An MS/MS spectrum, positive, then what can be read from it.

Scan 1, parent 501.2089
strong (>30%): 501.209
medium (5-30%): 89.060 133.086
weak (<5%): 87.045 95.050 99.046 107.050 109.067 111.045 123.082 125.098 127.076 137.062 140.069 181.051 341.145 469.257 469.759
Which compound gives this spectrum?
Ion formula probably C25H34NaO9+. Another ion of the same compound would help confirm this. RT 2.9 min.

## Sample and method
Listed for the study as a whole: Homo sapiens, environmental samples
MS platform: Orbitrap (Q-Exactive)
Preparation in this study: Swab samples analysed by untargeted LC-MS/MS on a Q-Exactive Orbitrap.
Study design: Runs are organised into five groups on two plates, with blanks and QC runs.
Run details: material: swab
MassIVE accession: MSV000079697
